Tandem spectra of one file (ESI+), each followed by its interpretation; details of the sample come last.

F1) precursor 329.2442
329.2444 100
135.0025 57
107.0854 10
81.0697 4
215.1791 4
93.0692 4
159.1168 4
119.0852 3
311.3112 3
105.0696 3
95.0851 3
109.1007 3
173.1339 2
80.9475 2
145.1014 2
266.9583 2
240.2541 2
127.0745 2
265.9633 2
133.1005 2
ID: Low-mass fragments fit 119.0852 C9H11+, 107.0854 C8H11+, 105.0696 C8H9+, 93.0692 C7H9+, 81.0697 C6H9+. Retention 314 s.

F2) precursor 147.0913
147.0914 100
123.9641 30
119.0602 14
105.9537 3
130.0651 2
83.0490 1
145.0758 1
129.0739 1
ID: Best ion formula, uncertain: C9H11N2+. Retention 350 s.

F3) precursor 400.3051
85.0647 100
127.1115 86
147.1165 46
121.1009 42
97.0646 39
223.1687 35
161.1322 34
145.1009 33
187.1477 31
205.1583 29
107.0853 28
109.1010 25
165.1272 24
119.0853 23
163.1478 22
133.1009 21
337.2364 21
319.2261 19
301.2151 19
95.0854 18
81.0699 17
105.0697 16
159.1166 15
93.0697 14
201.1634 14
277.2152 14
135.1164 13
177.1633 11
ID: Likely formula C22H38O5 ([M+NH4]+, ion C22H42NO5+). Estimated probability 0.83. Retention 281 s.
Peaks: 81.0699 = C6H9+; 85.0647 = C5H9O+; 93.0697 = C7H9+; 95.0854 = C7H11+; 97.0646 = C6H9O+; 105.0697 = C8H9+; 107.0853 = C8H11+; 109.1010 = C8H13+; 119.0853 = C9H11+; 121.1009 = C9H13+; 127.1115 = C8H15O+; 133.1009 = C10H13+; 135.1164 = C10H15+; 145.1009 = C11H13+; 147.1165 = C11H15+; 159.1166 = C12H15+; 161.1322 = C12H17+; 163.1478 = C12H19+; 165.1272 = C11H17O+; 177.1633 = C13H21+; 187.1477 = C14H19+; 201.1634 = C15H21+; 205.1583 = C14H21O+; 223.1687 = C14H23O2+; 301.2151 = C20H29O2+ (C2H13NO3 lost); 319.2261 = C20H31O3+ (C2H11NO2 lost); 337.2364 = C20H33O4+ (C2H9NO lost)

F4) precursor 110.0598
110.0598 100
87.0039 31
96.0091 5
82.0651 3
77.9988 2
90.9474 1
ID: Best ion formula, uncertain: C6H8NO+. Retention 340 s.

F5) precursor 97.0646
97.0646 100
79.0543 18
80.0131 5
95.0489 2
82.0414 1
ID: Likely formula C6H8O ([M+H]+, ion C6H9O+). Estimated probability 0.87. Retention 305 s.
Peaks: 79.0543 = C6H7+ (H2O lost); 97.0646 = precursor
Chance of each structure for C6H8O [M+H]+: 30% 2-cyclohexen-1-one, O=C1C=CCCC1; 18% 3-methyl-2-cyclopenten-1-one, CC1=CC(=O)CC1; 3% 1-(cyclobuten-1-yl)ethanone, CC(=O)C1=CCC1; 49% something else

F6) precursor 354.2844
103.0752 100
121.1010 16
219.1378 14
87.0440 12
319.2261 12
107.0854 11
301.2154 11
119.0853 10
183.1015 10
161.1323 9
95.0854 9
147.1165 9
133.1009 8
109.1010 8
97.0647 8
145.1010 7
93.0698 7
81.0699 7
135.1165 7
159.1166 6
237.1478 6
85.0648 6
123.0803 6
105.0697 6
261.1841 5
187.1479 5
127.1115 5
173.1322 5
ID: Best ion formula, uncertain: C17H40NO6+. This spectrum alone may not be enough to confirm it. Estimated probability 0.58. Retention 280 s.
Peaks: 81.0699 = C6H9+; 85.0648 = C5H9O+; 87.0440 = C4H7O2+; 93.0698 = C7H9+; 95.0854 = C7H11+; 97.0647 = C6H9O+; 103.0752 = C5H11O2+; 105.0697 = C8H9+; 107.0854 = C8H11+; 109.1010 = C8H13+; 119.0853 = C9H11+; 121.1010 = C9H13+; 123.0803 = C8H11O+; 127.1115 = C8H15O+; 133.1009 = C10H13+; 135.1165 = C10H15+; 145.1010 = C11H13+; 147.1165 = C11H15+; 159.1166 = C12H15+; 161.1323 = C12H17+; 173.1322 = C13H17+; 183.1015 = C10H15O3+; 187.1479 = C14H19+
Chance of each structure for C17H36O6 [M+NH4]+: 26% CCCCOCCOCCOCOCCOCCOCCCC; 7% CC(C)COCCOCCOCOCCOCCOCC(C)C; 67% something else

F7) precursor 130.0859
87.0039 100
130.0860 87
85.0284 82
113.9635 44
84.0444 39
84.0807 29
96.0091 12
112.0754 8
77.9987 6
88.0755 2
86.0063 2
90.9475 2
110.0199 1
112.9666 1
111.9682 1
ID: Composition C6H12NO2+; not identified further. Retention 318 s.

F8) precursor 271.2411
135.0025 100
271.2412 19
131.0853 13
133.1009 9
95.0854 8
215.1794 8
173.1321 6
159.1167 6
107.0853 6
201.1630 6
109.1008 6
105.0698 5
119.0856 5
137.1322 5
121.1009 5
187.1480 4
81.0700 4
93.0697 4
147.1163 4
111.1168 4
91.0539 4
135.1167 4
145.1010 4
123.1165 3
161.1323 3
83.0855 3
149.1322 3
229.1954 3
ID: Best ion formula, uncertain: C20H31+. Much of the strong signal is not assigned to this ion. Retention 342 s.

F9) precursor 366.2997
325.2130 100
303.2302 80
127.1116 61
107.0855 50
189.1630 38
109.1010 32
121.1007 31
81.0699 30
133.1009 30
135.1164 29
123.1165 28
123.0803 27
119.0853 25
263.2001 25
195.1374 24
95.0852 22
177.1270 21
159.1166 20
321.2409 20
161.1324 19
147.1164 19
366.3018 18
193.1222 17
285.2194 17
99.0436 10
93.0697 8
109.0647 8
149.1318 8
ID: Best ion formula, uncertain: C22H40NO3+. Estimated probability 0.84. Retention 320 s.
Peaks: 81.0699 = C6H9+; 93.0697 = C7H9+; 95.0852 = C7H11+; 99.0436 = C5H7O2+; 107.0855 = C8H11+; 109.0647 = C7H9O+; 109.1010 = C8H13+; 119.0853 = C9H11+; 121.1007 = C9H13+; 123.0803 = C8H11O+; 123.1165 = C9H15+; 127.1116 = C8H15O+; 133.1009 = C10H13+; 135.1164 = C10H15+; 147.1164 = C11H15+; 149.1318 = C11H17+; 159.1166 = C12H15+; 161.1324 = C12H17+; 177.1270 = C12H17O+; 189.1630 = C14H21+; 193.1222 = C12H17O2+; 195.1374 = C12H19O2+; 263.2001 = C17H27O2+; 321.2409 = C20H33O3+ (C2H7N lost); 366.3018 = precursor

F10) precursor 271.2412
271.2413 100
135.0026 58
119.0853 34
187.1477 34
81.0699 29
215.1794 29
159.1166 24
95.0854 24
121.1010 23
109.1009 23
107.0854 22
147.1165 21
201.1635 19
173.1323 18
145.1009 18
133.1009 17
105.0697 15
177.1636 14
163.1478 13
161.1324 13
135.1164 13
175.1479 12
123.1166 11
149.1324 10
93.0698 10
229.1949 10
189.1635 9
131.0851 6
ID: Composition C20H31+; not identified further. Estimated probability 1.00. Retention 289 s.
Peaks: 81.0699 = C6H9+; 93.0698 = C7H9+; 95.0854 = C7H11+; 105.0697 = C8H9+; 107.0854 = C8H11+; 109.1009 = C8H13+; 119.0853 = C9H11+; 121.1010 = C9H13+; 123.1166 = C9H15+; 131.0851 = C10H11+; 133.1009 = C10H13+; 135.1164 = C10H15+; 145.1009 = C11H13+; 147.1165 = C11H15+; 149.1324 = C11H17+; 159.1166 = C12H15+; 161.1324 = C12H17+; 163.1478 = C12H19+; 173.1323 = C13H17+ (C7H14 lost); 175.1479 = C13H19+ (C7H12 lost); 177.1636 = C13H21+ (C7H10 lost); 187.1477 = C14H19+ (C6H12 lost); 189.1635 = C14H21+ (C6H10 lost); 201.1635 = C15H21+ (C5H10 lost); 215.1794 = C16H23+ (C4H8 lost); 229.1949 = C17H25+ (C3H6 lost); 271.2413 = precursor

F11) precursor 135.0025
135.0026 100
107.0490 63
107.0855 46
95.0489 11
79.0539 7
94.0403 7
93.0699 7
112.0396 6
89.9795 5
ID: Unassigned. Retention 363 s.

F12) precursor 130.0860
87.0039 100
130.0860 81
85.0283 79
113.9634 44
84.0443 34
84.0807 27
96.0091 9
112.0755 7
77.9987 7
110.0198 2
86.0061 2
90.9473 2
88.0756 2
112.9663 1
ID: Composition C6H12NO2+; not identified further. Retention 287 s.

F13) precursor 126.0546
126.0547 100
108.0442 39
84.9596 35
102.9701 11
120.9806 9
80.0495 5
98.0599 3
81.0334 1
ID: Composition C6H8NO2+; not identified further. Retention 308 s.

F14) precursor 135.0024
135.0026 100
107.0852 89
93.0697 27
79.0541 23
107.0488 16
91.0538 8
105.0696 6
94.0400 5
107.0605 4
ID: No annotation. Retention 325 s.

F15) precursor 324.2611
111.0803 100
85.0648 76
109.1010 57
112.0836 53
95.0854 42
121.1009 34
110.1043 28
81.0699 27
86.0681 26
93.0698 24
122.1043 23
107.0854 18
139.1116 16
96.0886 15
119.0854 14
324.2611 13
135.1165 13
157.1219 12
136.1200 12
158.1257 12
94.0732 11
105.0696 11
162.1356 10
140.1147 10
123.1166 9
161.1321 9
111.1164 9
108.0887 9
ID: Likely formula C20H34O3 ([M+H]+, ion C20H35O3+). What was isolated is the M+1 isotope of that ion. Estimated probability 0.72. Retention 300 s.

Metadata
MS platform: Q Exactive
Material: tobacco stain extract
Run type: standard
Method: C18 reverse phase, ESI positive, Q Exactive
Extract: methanol-water (1:1)
Dataset: phase2 1000 teeth
